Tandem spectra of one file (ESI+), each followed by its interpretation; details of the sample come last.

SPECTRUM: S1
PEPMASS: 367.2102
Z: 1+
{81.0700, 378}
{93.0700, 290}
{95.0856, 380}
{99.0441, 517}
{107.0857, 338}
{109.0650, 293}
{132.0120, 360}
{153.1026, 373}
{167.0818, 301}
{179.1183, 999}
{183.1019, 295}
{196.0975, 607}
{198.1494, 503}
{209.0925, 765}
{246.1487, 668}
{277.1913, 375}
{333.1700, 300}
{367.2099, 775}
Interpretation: Tentative composition C20H31O6+. This scan alone may not settle the call. Estimated probability 0.56. Elutes at 4.0 min.
Peak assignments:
81.0700 = C6H9+
93.0700 = C7H9+
95.0856 = C7H11+
99.0441 = C5H7O2+
107.0857 = C8H11+
109.0650 = C7H9O+
183.1019 = C10H15O3+
333.1700 = C19H25O5+ (CH6O lost)
367.2099 = C20H31O6+ (precursor)

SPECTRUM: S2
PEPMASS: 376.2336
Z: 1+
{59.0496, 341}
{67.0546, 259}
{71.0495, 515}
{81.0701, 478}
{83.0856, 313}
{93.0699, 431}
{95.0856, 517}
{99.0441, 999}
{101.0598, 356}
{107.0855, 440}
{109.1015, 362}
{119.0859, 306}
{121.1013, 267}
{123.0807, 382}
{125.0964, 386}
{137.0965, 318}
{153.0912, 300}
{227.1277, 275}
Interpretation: Likely formula C18H30O7 ([M+NH4]+, ion C18H34NO7+). Estimated probability 0.84. Elutes at 4.0 min.
Peak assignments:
59.0496 = C3H7O+
67.0546 = C5H7+
71.0495 = C4H7O+
81.0701 = C6H9+
83.0856 = C6H11+
93.0699 = C7H9+
95.0856 = C7H11+
99.0441 = C5H7O2+
101.0598 = C5H9O2+
107.0855 = C8H11+
109.1015 = C8H13+
119.0859 = C9H11+
121.1013 = C9H13+
123.0807 = C8H11O+
125.0964 = C8H13O+
137.0965 = C9H13O+
153.0912 = C9H13O2+
227.1277 = C12H19O4+

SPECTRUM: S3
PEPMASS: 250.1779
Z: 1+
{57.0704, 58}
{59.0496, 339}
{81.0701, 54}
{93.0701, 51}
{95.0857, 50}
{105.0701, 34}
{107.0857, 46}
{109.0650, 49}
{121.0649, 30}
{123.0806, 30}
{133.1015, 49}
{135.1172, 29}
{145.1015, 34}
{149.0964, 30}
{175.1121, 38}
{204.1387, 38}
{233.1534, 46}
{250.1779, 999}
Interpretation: [M+Na]+ of C13H25NO2; a weak lead is 13-aminotridec-8-enoic acid, NCCCCC=CCCCCCCC(=O)O or something close to it. Class: Fatty Acyls. Another ion of the same compound would help confirm this. Estimated probability 0.62. Elutes at 4.1 min.
Peak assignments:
57.0704 = C4H9+
59.0496 = C3H7O+
81.0701 = C6H9+
93.0701 = C7H9+
95.0857 = C7H11+
105.0701 = C8H9+
107.0857 = C8H11+
109.0650 = C7H9O+
121.0649 = C8H9O+
123.0806 = C8H11O+
133.1015 = C10H13+
135.1172 = C10H15+
145.1015 = C11H13+
149.0964 = C10H13O+
250.1779 = C13H25NNaO2+ (precursor)

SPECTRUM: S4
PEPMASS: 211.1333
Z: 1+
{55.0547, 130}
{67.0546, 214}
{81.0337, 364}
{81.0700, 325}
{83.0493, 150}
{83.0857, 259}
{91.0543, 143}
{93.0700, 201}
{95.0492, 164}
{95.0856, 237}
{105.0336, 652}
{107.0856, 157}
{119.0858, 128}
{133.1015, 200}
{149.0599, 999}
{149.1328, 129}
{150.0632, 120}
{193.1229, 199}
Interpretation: Likely formula C12H18O3 ([M+H]+, ion C12H19O3+). Estimated probability 0.85. Elutes at 4.1 min.
Peak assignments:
55.0547 = C4H7+
67.0546 = C5H7+
81.0337 = C5H5O+
81.0700 = C6H9+
83.0493 = C5H7O+
83.0857 = C6H11+
91.0543 = C7H7+
93.0700 = C7H9+
95.0492 = C6H7O+
95.0856 = C7H11+
105.0336 = C7H5O+
107.0856 = C8H11+
119.0858 = C9H11+ (C3H8O3 lost)
133.1015 = C10H13+ (C2H6O3 lost)
149.0599 = C9H9O2+ (C3H10O lost)
149.1328 = C11H17+ (CH2O3 lost)
193.1229 = C12H17O2+ (H2O lost)

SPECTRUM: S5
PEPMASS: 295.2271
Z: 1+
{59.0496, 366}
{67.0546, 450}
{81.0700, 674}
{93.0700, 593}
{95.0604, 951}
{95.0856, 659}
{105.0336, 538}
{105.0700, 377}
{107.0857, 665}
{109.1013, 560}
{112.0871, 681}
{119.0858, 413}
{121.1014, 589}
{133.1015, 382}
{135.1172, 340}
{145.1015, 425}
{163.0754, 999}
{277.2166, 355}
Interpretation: Ion formula C18H31O3+; adduct and structure open. Estimated probability 1.00. Elutes at 4.2 min.
Peak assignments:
59.0496 = C3H7O+
67.0546 = C5H7+
81.0700 = C6H9+
93.0700 = C7H9+
95.0856 = C7H11+
105.0336 = C7H5O+
105.0700 = C8H9+
107.0857 = C8H11+
109.1013 = C8H13+
119.0858 = C9H11+
121.1014 = C9H13+
133.1015 = C10H13+
135.1172 = C10H15+
145.1015 = C11H13+
277.2166 = C18H29O2+ (H2O lost)

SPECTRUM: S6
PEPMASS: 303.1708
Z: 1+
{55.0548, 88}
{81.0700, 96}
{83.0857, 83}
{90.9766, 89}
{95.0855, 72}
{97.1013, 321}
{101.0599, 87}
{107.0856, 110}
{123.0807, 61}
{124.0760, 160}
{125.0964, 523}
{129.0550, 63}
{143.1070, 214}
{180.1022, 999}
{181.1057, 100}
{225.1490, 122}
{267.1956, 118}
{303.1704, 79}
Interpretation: Likely formula C17H22N2O3 ([M+H]+, ion C17H23N2O3+). This scan alone may not settle the call. Estimated probability 0.82. Elutes at 4.2 min.
Chance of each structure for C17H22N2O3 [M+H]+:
CCC1=C(C)C(=O)NC1=Cc1[nH]c(C)c(CCC(=O)O)c1C: 0.13
none of these: 0.87
Peak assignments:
55.0548 = C4H7+
81.0700 = C6H9+
83.0857 = C6H11+
95.0855 = C7H11+
97.1013 = C7H13+
101.0599 = C5H9O2+
107.0856 = C8H11+
123.0807 = C8H11O+
124.0760 = C7H10NO+
125.0964 = C8H13O+
129.0550 = C6H9O3+
143.1070 = C8H15O2+
180.1022 = C10H14NO2+
225.1490 = C13H21O3+ (C4H2N2 lost)
303.1704 = C17H23N2O3+ (precursor)

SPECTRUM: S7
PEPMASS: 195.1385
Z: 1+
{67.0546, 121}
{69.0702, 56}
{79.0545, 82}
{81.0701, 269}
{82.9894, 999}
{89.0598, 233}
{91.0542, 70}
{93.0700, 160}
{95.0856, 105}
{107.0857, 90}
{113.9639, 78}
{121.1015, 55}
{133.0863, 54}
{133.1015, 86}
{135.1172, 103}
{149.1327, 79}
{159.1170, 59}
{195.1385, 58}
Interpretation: Ion formula C12H19O2+; adduct and structure open. Some main peaks are unassigned, so the spectrum may be mixed. Elutes at 4.2 min.

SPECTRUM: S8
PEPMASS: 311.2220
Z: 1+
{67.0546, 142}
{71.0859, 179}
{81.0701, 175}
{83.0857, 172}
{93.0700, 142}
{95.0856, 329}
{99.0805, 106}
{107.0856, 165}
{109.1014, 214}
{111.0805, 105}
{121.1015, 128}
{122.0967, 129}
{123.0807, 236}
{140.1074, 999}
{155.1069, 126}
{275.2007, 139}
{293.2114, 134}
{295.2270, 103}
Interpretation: Ion formula C18H31O4+; adduct and structure open. Estimated probability 1.00. Elutes at 4.2 min.
Peak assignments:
67.0546 = C5H7+
71.0859 = C5H11+
81.0701 = C6H9+
83.0857 = C6H11+
93.0700 = C7H9+
95.0856 = C7H11+
99.0805 = C6H11O+
107.0856 = C8H11+
109.1014 = C8H13+
111.0805 = C7H11O+
121.1015 = C9H13+
123.0807 = C8H11O+
155.1069 = C9H15O2+
275.2007 = C18H27O2+ (2 H2O lost)
293.2114 = C18H29O3+ (H2O lost)

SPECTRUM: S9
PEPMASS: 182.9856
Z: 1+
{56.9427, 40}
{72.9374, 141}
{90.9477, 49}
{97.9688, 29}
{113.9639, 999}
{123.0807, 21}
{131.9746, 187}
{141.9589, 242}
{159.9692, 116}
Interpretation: Likely inorganic or metal-containing ion. Estimated probability 0.80. Elutes at 4.3 min.

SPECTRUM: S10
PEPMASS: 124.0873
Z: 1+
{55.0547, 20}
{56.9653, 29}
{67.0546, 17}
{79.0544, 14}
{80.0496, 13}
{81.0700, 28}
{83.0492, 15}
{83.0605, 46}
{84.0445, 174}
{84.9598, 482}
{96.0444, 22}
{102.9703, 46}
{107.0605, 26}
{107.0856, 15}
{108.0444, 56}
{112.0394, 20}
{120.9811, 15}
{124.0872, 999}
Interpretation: Tentative composition C6H10N3+. The call may need more than this one scan. Elutes at 4.3 min.

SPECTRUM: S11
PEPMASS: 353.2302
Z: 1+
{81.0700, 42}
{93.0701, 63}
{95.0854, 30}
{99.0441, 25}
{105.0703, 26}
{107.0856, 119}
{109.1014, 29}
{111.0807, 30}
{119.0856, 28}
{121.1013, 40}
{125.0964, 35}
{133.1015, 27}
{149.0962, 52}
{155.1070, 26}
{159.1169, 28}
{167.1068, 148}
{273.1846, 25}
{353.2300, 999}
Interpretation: A weak lead: FA 18:1;O3, C18H34O5, [M+Na]+. This scan alone may not settle the call. Estimated probability 0.55. Elutes at 4.3 min.
Peak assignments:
81.0700 = C6H9+
93.0701 = C7H9+
95.0854 = C7H11+
99.0441 = C5H7O2+
105.0703 = C8H9+
107.0856 = C8H11+
109.1014 = C8H13+
111.0807 = C7H11O+
119.0856 = C9H11+
121.1013 = C9H13+
125.0964 = C8H13O+
133.1015 = C10H13+
149.0962 = C10H13O+
155.1070 = C9H15O2+
159.1169 = C12H15+
167.1068 = C10H15O2+
353.2300 = C18H34NaO5+ (precursor)

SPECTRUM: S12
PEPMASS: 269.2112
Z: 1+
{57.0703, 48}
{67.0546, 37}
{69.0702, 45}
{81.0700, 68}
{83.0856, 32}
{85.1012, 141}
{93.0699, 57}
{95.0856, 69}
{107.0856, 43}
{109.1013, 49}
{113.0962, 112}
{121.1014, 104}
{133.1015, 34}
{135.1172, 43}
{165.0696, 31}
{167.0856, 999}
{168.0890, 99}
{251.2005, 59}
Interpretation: Ion formula C16H29O3+; adduct and structure open. Some main peaks are unassigned, so the spectrum may be mixed. Elutes at 4.4 min.

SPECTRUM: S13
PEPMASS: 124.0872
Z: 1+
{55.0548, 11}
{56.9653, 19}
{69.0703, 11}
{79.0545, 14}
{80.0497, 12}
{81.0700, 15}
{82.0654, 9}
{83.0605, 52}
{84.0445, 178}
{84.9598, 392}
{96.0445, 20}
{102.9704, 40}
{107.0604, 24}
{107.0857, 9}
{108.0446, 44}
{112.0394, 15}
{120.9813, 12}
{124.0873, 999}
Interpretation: Tentative composition C6H10N3+. The call may need more than this one scan. Elutes at 4.5 min.

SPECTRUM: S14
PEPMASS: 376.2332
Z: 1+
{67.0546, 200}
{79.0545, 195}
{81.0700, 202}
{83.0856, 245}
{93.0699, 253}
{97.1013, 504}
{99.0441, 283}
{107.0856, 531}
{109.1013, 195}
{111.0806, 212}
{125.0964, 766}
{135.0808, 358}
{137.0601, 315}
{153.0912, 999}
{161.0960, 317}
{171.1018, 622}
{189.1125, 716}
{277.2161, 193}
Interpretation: Tentative composition C18H34NO7+. This scan alone may not settle the call. Estimated probability 0.78. Elutes at 4.5 min.
Peak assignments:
67.0546 = C5H7+
79.0545 = C6H7+
81.0700 = C6H9+
83.0856 = C6H11+
93.0699 = C7H9+
97.1013 = C7H13+
99.0441 = C5H7O2+
107.0856 = C8H11+
109.1013 = C8H13+
111.0806 = C7H11O+
125.0964 = C8H13O+
135.0808 = C9H11O+
137.0601 = C8H9O2+
153.0912 = C9H13O2+
161.0960 = C11H13O+
171.1018 = C9H15O3+
189.1125 = C9H17O4+

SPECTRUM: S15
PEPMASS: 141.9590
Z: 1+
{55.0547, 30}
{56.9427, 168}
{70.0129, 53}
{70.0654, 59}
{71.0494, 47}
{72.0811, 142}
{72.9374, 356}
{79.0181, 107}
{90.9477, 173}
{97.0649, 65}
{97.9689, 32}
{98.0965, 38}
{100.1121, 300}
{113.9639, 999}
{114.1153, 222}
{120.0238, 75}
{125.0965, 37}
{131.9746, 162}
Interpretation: Likely inorganic or metal-containing ion. Estimated probability 0.80. Elutes at 4.5 min.

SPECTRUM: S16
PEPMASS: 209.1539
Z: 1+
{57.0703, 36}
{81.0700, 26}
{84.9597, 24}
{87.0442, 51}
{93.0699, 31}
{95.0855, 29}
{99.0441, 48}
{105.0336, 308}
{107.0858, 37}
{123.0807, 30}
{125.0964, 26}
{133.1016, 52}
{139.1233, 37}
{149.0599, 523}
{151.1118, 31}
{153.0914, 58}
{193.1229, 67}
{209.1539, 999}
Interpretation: Tentative composition C13H21O2+. Elutes at 4.5 min.

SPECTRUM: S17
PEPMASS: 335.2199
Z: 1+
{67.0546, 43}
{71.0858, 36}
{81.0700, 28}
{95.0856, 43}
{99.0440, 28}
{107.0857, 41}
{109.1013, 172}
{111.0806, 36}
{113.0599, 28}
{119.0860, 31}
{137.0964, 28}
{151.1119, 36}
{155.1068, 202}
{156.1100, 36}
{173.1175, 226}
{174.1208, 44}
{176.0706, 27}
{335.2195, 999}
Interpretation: Likely formula C18H32O4 ([M+Na]+, ion C18H32NaO4+). Estimated probability 0.72. Elutes at 4.6 min.
Peak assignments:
67.0546 = C5H7+
71.0858 = C5H11+
81.0700 = C6H9+
95.0856 = C7H11+
99.0440 = C5H7O2+
107.0857 = C8H11+
109.1013 = C8H13+
111.0806 = C7H11O+
113.0599 = C6H9O2+
119.0860 = C9H11+
137.0964 = C9H13O+
151.1119 = C10H15O+
155.1068 = C9H15O2+
173.1175 = C9H17O3+
335.2195 = C18H32NaO4+ (precursor)

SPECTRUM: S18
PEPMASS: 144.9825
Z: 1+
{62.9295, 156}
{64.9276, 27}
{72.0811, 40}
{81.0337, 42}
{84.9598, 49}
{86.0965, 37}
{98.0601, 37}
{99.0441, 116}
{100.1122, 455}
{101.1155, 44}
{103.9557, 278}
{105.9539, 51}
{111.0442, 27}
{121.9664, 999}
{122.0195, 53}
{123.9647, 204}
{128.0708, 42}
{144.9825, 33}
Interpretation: Likely inorganic or metal-containing ion. This scan alone may not settle the call. Estimated probability 0.78. Elutes at 4.6 min.

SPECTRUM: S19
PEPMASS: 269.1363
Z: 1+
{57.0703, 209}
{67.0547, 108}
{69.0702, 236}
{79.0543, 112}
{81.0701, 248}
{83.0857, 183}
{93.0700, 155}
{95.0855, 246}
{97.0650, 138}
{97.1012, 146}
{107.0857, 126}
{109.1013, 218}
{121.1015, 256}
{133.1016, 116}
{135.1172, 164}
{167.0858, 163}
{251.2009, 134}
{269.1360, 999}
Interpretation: Tentative composition C12H22NaO5+. The call may need more than this one scan. Estimated probability 0.65. Elutes at 4.6 min.
Peak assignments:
57.0703 = C4H9+
67.0547 = C5H7+
69.0702 = C5H9+
79.0543 = C6H7+
81.0701 = C6H9+
83.0857 = C6H11+
93.0700 = C7H9+
95.0855 = C7H11+
97.0650 = C6H9O+
97.1012 = C7H13+
107.0857 = C8H11+
109.1013 = C8H13+
121.1015 = C9H13+
133.1016 = C10H13+
135.1172 = C10H15+
269.1360 = C12H22NaO5+ (precursor)

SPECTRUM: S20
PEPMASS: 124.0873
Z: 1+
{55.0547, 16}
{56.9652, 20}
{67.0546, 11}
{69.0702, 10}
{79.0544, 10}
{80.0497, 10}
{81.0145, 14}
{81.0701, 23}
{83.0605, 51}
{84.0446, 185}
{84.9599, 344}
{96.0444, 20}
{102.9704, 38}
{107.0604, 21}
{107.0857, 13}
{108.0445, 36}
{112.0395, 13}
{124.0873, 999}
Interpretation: Tentative composition C6H10N3+. The call may need more than this one scan. Elutes at 4.7 min.

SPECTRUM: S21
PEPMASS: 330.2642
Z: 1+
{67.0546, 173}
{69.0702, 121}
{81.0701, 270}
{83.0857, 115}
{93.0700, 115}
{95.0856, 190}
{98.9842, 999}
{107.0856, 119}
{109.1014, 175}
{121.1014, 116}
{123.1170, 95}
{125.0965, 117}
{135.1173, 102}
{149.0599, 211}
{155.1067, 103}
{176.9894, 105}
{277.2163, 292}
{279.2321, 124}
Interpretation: Likely formula C18H32O4 ([M+NH4]+, ion C18H36NO4+). Estimated probability 0.94. Elutes at 4.7 min.
Peak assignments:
67.0546 = C5H7+
69.0702 = C5H9+
81.0701 = C6H9+
83.0857 = C6H11+
93.0700 = C7H9+
95.0856 = C7H11+
107.0856 = C8H11+
109.1014 = C8H13+
121.1014 = C9H13+
123.1170 = C9H15+
125.0965 = C8H13O+
135.1173 = C10H15+
149.0599 = C9H9O2+
155.1067 = C9H15O2+
277.2163 = C18H29O2+ (2 H2O + NH3 lost)

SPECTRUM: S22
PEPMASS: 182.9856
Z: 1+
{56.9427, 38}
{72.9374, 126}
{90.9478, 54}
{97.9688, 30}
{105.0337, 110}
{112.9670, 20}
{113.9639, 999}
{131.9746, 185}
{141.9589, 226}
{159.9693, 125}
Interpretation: Likely inorganic or metal-containing ion. Estimated probability 0.80. Elutes at 4.7 min.

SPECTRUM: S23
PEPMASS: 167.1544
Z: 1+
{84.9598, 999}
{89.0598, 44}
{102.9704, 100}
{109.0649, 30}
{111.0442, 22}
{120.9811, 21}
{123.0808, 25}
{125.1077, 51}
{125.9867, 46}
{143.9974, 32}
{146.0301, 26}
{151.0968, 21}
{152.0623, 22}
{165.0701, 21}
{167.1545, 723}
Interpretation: Tentative composition C10H19N2+. The call may need more than this one scan. Some main peaks are unassigned, so the spectrum may be mixed. Elutes at 4.7 min.

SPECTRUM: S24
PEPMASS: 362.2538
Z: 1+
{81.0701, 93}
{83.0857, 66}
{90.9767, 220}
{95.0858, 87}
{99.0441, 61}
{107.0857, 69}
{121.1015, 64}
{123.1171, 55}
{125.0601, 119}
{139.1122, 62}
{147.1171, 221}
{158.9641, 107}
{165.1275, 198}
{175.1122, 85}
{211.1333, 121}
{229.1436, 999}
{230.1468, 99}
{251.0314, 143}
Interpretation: Likely formula C18H32O6 ([M+NH4]+, ion C18H36NO6+). This scan alone may not settle the call. Estimated probability 0.84. Elutes at 4.7 min.
Peak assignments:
81.0701 = C6H9+
83.0857 = C6H11+
95.0858 = C7H11+
99.0441 = C5H7O2+
107.0857 = C8H11+
121.1015 = C9H13+
123.1171 = C9H15+
125.0601 = C7H9O2+
139.1122 = C9H15O+
147.1171 = C11H15+
165.1275 = C11H17O+
175.1122 = C12H15O+
229.1436 = C12H21O4+

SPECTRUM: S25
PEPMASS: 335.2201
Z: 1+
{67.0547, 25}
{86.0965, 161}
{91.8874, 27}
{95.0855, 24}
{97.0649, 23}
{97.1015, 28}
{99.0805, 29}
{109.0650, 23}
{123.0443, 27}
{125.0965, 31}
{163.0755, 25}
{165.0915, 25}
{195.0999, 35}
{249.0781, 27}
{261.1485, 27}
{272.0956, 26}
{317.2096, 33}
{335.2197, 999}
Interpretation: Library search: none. No confident formula. Precursor loses H2O to 317.2096. By mass alone: 125.0965 C8H13O+, 123.0443 C7H7O2+, 109.0650 C7H9O+, 99.0805 C6H11O+, 97.1015 C7H13+, 97.0649 C6H9O+, 95.0855 C7H11+, 86.0965 C5H12N+, 67.0547 C5H7+. Possible markers: 86.0965 (leucine or isoleucine immonium). Elutes at 4.7 min.

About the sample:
Source: Homo sapiens
MS platform: Q Exactive
Study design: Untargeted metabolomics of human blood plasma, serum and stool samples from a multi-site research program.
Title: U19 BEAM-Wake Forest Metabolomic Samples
